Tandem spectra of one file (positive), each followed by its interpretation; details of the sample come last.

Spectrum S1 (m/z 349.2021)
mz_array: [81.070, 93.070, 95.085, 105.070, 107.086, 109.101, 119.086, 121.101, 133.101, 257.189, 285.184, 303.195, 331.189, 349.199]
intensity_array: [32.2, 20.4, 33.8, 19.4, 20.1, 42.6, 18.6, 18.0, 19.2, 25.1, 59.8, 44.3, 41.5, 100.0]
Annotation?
Small ions: 119.086 C9H11+, 109.101 C8H13+, 107.086 C8H11+, 105.070 C8H9+, 95.085 C7H11+, 93.070 C7H9+, 81.070 C6H9+. Elutes at 3.3 min.

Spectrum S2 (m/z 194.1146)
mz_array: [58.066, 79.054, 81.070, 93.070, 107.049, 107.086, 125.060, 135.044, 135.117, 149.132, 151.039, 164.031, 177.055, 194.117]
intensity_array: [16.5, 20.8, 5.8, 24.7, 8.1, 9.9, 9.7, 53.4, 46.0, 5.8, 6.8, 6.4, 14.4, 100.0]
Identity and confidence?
Small ions: 81.070 C6H9+, 58.066 C3H8N+. Elutes at 3.3 min.

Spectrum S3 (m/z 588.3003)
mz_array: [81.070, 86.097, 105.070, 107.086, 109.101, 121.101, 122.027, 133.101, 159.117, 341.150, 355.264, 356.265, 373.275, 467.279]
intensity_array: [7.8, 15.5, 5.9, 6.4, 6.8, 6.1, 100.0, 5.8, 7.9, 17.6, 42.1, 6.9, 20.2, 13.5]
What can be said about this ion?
Small ions: 159.117 C12H15+, 109.101 C8H13+, 107.086 C8H11+, 105.070 C8H9+, 86.097 C5H12N+, 81.070 C6H9+. Elutes at 3.6 min.

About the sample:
Organism: Mus musculus
Instrument: Q Exactive
Study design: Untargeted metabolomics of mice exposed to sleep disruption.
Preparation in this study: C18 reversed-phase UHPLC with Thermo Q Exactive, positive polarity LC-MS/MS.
Strain: C57BL/6N
Treatment: sleep disruption (group not specified)
Method: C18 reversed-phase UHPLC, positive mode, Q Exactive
Project: ONR MouseStudy
